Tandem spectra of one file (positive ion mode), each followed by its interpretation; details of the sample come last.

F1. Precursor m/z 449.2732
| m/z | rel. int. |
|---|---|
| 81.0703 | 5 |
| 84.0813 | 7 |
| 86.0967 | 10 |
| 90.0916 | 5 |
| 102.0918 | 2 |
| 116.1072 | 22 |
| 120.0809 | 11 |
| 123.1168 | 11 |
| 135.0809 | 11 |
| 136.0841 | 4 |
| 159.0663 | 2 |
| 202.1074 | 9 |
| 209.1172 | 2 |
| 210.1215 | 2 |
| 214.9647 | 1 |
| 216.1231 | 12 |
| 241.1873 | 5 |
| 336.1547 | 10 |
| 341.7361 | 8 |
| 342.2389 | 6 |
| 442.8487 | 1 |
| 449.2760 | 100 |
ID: Small ions: 135.0809 C9H11O+, 123.1168 C9H15+, 120.0809 C8H10N+, 116.1072 C6H14NO+, 102.0918 C5H12NO+, 90.0916 C4H12NO+, 86.0967 C5H12N+, 84.0813 C5H10N+, 81.0703 C6H9+. Commonly read as 120.0809 (phenylalanine immonium), 86.0967 (leucine or isoleucine immonium), 84.0813 (lysine or pipecolate immonium), though other structures fit. Retention time: 166 s.

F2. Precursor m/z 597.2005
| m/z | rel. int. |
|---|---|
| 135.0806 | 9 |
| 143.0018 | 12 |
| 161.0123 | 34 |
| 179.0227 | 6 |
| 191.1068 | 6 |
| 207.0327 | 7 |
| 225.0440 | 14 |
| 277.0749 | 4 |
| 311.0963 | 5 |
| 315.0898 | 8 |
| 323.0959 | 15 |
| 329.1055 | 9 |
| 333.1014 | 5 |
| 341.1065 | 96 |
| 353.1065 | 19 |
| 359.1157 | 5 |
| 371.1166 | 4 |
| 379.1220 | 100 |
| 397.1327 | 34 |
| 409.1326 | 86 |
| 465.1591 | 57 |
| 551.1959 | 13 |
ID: Losses from the precursor: CH2O2 to 551.1959, C5H8O4 to 465.1591. Small ions: 135.0806 C9H11O+. Retention time: 305 s.

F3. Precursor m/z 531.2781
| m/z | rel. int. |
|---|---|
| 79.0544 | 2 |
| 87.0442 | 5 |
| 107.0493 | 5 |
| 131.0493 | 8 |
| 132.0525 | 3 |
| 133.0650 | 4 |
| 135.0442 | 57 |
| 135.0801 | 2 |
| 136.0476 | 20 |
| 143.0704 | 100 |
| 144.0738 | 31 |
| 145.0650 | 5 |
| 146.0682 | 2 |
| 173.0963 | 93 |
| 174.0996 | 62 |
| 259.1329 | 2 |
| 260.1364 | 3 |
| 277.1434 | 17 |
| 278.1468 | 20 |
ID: [M+NH4]+ of C29H36O8; probably C=C(C)C(=O)OCC(O)COc1ccc(C(C)(C)c2ccc(OCC(O)COC(=O)C(=C)C)cc2)cc1 or a near isomer. What was isolated is the M+1 isotope of that ion. Retention time: 315 s.

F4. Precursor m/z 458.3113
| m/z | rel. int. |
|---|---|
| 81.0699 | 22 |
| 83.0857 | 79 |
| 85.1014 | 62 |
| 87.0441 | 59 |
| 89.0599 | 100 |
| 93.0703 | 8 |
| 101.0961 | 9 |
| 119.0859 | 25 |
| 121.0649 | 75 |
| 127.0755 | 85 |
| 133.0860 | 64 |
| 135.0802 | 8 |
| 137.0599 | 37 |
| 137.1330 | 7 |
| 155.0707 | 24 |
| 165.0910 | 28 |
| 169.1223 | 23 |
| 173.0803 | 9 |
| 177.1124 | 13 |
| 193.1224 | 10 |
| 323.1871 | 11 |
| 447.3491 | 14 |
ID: Ion C24H44NO7+, likely [M+NH4]+ of C24H40O7; structure open. Retention time: 326 s.
Assigned peaks: 193.1224 = C12H17O2+; 173.0803 = C8H13O4+; 169.1223 = C10H17O2+; 165.0910 = C10H13O2+; 155.0707 = C8H11O3+; 137.1330 = C10H17+; 137.0599 = C8H9O2+; 135.0802 = C9H11O+; 127.0755 = C7H11O2+; 121.0649 = C8H9O+; 119.0859 = C9H11+; 101.0961 = C6H13O+; 93.0703 = C7H9+; 87.0441 = C4H7O2+; 85.1014 = C6H13+; 83.0857 = C6H11+; 81.0699 = C6H9+

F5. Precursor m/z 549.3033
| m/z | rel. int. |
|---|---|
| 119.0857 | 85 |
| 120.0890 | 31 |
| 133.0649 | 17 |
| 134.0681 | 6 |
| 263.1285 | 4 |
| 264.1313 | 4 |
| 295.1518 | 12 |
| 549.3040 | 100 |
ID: Small ions: 119.0857 C9H11+. Retention time: 385 s.

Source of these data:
Source: Homo sapiens
Instrument: Q Exactive
Material: tooth powder
Clinical group: no disease reported
Extract: methanol-water (1:1)
Method: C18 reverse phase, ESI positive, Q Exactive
Study: phase2 1000 teeth
Keywords: Teeth, Stains
Accession: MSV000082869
